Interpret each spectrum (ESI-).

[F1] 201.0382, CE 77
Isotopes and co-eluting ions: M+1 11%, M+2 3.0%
59.014 (3), 89.024 (100, C3H5O3-)
Interpretation: Ion C6H10NaO6-, likely [M+Na-2H]- of C6H12O6; structure open. This ion alone may not settle the call. It comes off at 4.4 min.

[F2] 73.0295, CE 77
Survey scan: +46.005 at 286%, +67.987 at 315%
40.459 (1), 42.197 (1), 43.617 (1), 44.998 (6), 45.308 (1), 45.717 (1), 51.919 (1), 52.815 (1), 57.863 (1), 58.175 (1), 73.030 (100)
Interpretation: Ion C3H5O2-, likely [M-H]- of C3H6O2; structure open. It comes off at 4.4 min.

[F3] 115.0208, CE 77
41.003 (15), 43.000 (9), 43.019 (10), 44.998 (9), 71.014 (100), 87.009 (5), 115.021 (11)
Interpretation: Small ions: 43.019 C2H3O-, 41.003 C2HO-. The spectrum may be mixed. It comes off at 4.4 min.

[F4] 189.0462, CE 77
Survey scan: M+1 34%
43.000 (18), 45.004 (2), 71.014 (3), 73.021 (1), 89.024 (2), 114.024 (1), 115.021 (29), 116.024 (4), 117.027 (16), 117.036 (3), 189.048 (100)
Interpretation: Not annotated. It comes off at 4.4 min.

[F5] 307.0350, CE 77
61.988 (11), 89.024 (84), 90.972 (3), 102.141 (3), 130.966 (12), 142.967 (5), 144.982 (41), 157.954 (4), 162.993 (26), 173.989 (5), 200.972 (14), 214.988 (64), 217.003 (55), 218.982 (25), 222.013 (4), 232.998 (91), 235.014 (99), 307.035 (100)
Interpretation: Precursor loses C6H10O5 to 144.982. Small ions: 89.024 C3H5O3-. It comes off at 4.4 min.

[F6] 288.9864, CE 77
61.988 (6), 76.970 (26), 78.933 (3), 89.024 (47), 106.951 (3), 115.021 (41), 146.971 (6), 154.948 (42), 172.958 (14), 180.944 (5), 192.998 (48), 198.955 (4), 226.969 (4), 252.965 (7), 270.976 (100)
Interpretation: Precursor loses H2O to 270.976. Small ions: 89.024 C3H5O3-. It comes off at 4.4 min.

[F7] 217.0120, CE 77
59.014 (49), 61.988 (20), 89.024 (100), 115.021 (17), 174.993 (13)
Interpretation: Tentative formulas, best first: C4H10O8P- (40% of fragment height). Assuming C4H10O8P-: fragments: 89.024 C3H5O3-, 59.014 C2H3O2-. It comes off at 4.4 min.

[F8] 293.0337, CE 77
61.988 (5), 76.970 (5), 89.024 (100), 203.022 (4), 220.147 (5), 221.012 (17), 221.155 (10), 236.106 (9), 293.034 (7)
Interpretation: Small ions: 89.024 C3H5O3-. Tentative formulas, best first: C10H13O8S- (60% of fragment height); C13H10ClN2O4- (57% of fragment height). It comes off at 4.4 min.

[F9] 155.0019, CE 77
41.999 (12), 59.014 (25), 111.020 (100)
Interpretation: Tentative composition C3H7O5S-. This scan alone may not settle the call. Much of the strong signal is not assigned to this ion. It comes off at 4.5 min.

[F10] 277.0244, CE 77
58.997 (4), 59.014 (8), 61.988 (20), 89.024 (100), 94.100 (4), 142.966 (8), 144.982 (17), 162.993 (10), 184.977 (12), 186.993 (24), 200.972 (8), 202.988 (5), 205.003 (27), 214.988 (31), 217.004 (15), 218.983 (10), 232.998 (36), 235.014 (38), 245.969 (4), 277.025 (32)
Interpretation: Precursor loses C2H2O to 235.014, C2H4O2 to 217.004, C5H8O4 to 144.982. Tentative formulas, best first: C6H15O8P2- (72% of fragment height). Assuming C6H15O8P2-: assigned ions: 235.014 C4H13O7P2-, 232.998 C4H11O7P2-, 218.983 C3H9O7P2-, 217.004 C4H11O6P2-, 214.988 C4H9O6P2-, 205.003 C3H11O6P2-, 202.988 C3H9O6P2-, 200.972 C3H7O6P2-, 186.993 C3H9O5P2-, 184.977 C3H7O5P2-, 162.993 CH9O5P2-, 144.982 CH7O4P2-, 142.966 CH5O4P2-, 89.024 C3H5O3-, 59.014 C2H3O2-. It comes off at 4.5 min.

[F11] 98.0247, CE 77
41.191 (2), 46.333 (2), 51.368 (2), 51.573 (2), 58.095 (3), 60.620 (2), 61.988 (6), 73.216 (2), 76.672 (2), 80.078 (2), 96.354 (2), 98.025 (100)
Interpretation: Ion formula C4H4NO2-; adduct and structure open. This scan alone may not settle the call. It comes off at 4.5 min.

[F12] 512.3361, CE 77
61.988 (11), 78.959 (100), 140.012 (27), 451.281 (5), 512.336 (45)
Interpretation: Tentative formulas, best first: C24H51NO8P- (66% of fragment height). Assuming C24H51NO8P-: main product ions: 140.012 C2H7NO4P-, 78.959 O3P-. It comes off at 4.5 min.

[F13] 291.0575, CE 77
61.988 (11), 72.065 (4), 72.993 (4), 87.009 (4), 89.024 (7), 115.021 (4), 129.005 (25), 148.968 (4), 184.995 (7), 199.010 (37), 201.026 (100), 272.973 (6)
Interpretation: Precursor loses C6H10O5 to 129.005. Small ions: 89.024 C3H5O3-. Tentative formulas, best first: C11H16ClN2O3S- (65% of fragment height). It comes off at 4.5 min.

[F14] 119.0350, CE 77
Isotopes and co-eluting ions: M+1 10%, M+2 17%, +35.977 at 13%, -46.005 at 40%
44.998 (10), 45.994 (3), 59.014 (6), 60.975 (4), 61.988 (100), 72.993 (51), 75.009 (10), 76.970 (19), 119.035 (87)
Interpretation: Ion formula C4H7O4-; adduct and structure open. It comes off at 4.5 min.

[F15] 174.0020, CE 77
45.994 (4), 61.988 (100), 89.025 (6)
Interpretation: Likely inorganic or metal-containing ion. This scan alone may not settle the call. It comes off at 4.5 min.

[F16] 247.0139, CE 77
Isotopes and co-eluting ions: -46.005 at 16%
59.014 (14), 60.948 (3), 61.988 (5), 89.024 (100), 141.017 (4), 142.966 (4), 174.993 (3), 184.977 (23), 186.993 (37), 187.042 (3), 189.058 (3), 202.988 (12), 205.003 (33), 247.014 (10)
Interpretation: Precursor loses C2H2O to 205.003, C2H4O2 to 186.993. Small ions: 89.024 C3H5O3-, 59.014 C2H3O2-. It comes off at 4.5 min.

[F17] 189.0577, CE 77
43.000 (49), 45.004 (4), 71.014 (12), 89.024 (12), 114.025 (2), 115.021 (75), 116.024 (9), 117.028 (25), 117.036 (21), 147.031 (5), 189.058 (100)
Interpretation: Precursor loses C6H10O4 to 43.000. Small ions: 89.024 C3H5O3-, 71.014 C3H3O2-. The spectrum may be mixed. It comes off at 4.5 min.

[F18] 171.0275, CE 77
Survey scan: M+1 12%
43.019 (4, C2H3O-), 89.024 (100, C3H5O3- loss of C2H3NaO2), 129.005 (3)
Interpretation: Ion C5H8NaO5-, likely [M-H+HCOONa]- of C4H8O3; structure open. This ion alone may not settle the call. It comes off at 4.5 min.

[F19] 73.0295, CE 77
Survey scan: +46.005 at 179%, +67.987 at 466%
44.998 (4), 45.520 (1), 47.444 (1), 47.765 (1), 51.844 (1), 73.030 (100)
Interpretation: Ion formula C3H5O2-; adduct and structure open. This scan alone may not settle the call. It comes off at 4.5 min.

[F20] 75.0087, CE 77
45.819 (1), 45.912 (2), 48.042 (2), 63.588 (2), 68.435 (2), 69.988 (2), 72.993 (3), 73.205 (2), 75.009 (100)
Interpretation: Ion C2H3O3-, likely [M-H]- of C2H4O3; structure open. It comes off at 4.5 min.

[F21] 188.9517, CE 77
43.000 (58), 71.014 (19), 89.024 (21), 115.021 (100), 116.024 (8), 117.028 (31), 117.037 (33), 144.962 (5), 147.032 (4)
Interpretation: Ion C7H3Cl2O2-, likely [M-H]- of C7H4Cl2O2; structure open. The spectrum may be mixed. It comes off at 4.5 min.

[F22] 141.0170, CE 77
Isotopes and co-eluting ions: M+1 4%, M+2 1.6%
59.014 (100, C2H3O2- loss of C2H3NaO2)
Interpretation: Ion C4H6NaO4-, likely [M+Na-2H]- of C4H8O4; structure open. This ion alone may not settle the call. It comes off at 4.5 min.

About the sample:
Organism: Mus musculus
MS platform: Thermo orbitrap exploris 240
Study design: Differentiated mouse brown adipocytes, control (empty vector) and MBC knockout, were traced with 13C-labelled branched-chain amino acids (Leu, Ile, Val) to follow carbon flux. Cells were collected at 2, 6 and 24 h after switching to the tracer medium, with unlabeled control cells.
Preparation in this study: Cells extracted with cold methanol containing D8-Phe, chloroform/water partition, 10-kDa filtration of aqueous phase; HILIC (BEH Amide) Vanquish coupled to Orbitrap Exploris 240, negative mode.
Time: 24 h
Genotype: MBC knockout
Material: differentiated brown adipocytes
Treatment: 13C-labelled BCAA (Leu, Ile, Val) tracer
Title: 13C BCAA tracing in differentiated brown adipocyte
